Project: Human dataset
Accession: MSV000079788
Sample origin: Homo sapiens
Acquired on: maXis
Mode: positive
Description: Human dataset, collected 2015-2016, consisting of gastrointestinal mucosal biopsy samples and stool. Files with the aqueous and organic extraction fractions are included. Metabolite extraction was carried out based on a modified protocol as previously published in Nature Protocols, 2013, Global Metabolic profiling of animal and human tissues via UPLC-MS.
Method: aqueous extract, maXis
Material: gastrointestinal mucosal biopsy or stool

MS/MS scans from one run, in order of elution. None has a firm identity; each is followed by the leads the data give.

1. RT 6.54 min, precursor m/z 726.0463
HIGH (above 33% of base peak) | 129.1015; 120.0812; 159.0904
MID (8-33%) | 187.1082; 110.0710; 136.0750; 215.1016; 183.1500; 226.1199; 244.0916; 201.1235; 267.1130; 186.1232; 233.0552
Fragments with one fitting formula: 120.0812 C8H10N+. Often a marker: 120.0812 (phenylalanine immonium); isomers are possible.

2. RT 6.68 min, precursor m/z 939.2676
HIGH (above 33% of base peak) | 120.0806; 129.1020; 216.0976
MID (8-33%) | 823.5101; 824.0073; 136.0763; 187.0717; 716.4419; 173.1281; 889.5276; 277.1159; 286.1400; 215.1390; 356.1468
Fragments with one fitting formula: 136.0763 C8H10NO+, 120.0806 C8H10N+. Often a marker: 136.0763 (tyrosine immonium), 120.0806 (phenylalanine immonium); isomers are possible.

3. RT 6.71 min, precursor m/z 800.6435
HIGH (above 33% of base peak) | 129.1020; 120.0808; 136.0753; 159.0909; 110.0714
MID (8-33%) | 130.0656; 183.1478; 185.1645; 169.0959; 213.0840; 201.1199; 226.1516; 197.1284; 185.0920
Fragments with one fitting formula: 130.0656 C9H8N+, 120.0808 C8H10N+. Often a marker: 130.0656 (indole methylene), 120.0808 (phenylalanine immonium); isomers are possible.

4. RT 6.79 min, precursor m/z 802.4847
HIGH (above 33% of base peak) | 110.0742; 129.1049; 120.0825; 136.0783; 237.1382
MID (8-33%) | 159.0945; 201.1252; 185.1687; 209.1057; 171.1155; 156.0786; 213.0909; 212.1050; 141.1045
No confident match or formula.

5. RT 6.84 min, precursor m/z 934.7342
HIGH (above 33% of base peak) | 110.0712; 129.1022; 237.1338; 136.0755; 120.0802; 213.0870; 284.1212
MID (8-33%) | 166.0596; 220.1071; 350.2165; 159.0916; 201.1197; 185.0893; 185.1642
Fragments with one fitting formula: 120.0802 C8H10N+. Often a marker: 120.0802 (phenylalanine immonium); isomers are possible.

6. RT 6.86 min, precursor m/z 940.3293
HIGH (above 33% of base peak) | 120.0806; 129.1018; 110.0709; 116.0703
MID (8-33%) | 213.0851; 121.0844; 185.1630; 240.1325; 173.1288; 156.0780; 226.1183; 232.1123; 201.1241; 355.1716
Fragments with one fitting formula: 120.0806 C8H10N+, 116.0703 C5H10NO2+. Often a marker: 120.0806 (phenylalanine immonium); isomers are possible.

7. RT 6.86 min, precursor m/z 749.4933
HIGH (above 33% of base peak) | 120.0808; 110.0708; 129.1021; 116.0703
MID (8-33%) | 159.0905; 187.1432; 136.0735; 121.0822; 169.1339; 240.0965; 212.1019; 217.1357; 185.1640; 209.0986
Fragments with one fitting formula: 120.0808 C8H10N+, 116.0703 C5H10NO2+. Often a marker: 120.0808 (phenylalanine immonium); isomers are possible.

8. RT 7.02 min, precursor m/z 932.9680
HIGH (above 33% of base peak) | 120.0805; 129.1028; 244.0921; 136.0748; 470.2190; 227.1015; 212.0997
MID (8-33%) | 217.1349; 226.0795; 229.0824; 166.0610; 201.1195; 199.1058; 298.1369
Fragments with one fitting formula: 129.1028 C6H13N2O+, 120.0805 C8H10N+. Often a marker: 120.0805 (phenylalanine immonium); isomers are possible.

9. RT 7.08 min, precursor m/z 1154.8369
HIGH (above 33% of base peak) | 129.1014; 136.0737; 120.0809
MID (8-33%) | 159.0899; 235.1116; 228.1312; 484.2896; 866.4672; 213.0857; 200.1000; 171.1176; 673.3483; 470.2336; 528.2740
Fragments with one fitting formula: 120.0809 C8H10N+. Often a marker: 120.0809 (phenylalanine immonium); isomers are possible.

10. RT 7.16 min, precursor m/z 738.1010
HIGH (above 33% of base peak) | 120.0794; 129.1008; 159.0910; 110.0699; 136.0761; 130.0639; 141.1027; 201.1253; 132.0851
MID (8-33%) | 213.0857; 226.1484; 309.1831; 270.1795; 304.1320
Fragments with one fitting formula: 141.1027 C7H13N2O+, 136.0761 C8H10NO+. Often a marker: 136.0761 (tyrosine immonium); isomers are possible.

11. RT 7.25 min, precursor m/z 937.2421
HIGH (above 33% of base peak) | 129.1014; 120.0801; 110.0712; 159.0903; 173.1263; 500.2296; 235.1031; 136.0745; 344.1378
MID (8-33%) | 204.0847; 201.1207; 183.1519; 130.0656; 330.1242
Fragments with one fitting formula: 130.0656 C9H8N+, 120.0801 C8H10N+. Often a marker: 130.0656 (indole methylene), 120.0801 (phenylalanine immonium); isomers are possible.

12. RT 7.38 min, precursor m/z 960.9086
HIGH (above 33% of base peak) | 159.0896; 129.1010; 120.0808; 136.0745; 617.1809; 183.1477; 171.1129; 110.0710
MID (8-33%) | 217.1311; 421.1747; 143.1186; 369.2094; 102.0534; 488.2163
Fragments with one fitting formula: 143.1186 C7H15N2O+, 120.0808 C8H10N+, 102.0534 C4H8NO2+. Often a marker: 120.0808 (phenylalanine immonium); isomers are possible.

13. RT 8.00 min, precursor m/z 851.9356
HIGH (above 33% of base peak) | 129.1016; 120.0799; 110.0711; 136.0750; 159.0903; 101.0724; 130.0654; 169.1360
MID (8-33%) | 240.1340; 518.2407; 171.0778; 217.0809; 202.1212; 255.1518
Fragments with one fitting formula: 130.0654 C9H8N+. Often a marker: 130.0654 (indole methylene); isomers are possible.

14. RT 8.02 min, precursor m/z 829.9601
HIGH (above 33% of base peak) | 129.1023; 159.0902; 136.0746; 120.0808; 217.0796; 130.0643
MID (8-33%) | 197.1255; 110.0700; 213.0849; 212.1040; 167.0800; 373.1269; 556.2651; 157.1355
Fragments with one fitting formula: 120.0808 C8H10N+. Often a marker: 120.0808 (phenylalanine immonium); isomers are possible.

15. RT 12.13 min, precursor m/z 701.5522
HIGH (above 33% of base peak) | 184.0725 [C5H15NO4P+]
MID (8-33%) | 185.0730; 339.2876 [C21H39O3+]
LOW (below 8%) | 98.9841 [H4O4P+]; 313.2715 [C19H37O3+]
A weak lead: SM 34:2;O2, C39H77N2O6P, [M+H]+. Confidence 0.66.

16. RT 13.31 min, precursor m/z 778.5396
HIGH (above 33% of base peak) | 184.0736; 778.5396 [C44H77NO8P+ precursor]
MID (8-33%) | 361.2719 [C23H37O3+]; 185.0732; 389.3048 [C25H41O3+]; 776.6034; 420.3234; 264.1957 [C16H26NO2+]
LOW (below 8%) | 235.1728; 776.5187; 117.0912 [C6H13O2+]; 177.1119; 335.3337; 146.9833 [C4H4O4P+]
C44H77NO8P+; most likely C44H76NO8P as [M+H]+. No structure assigned. Class: Glycerophospholipids. Confidence 0.77.

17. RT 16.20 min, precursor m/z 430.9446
HIGH (above 33% of base peak) | 158.9747 [C7H5Cl2+]
MID (8-33%) | 226.9665 [C10H5Cl2O2+]; 227.9741; 429.3519; 153.8807; 184.9075; 200.9688; 90.9846; 161.0695
LOW (below 8%) | 197.1099; 202.8868; 327.2411; 218.1388; 159.9830
Ion formula probably C17H14BrCl2O4+. Confidence 0.52.
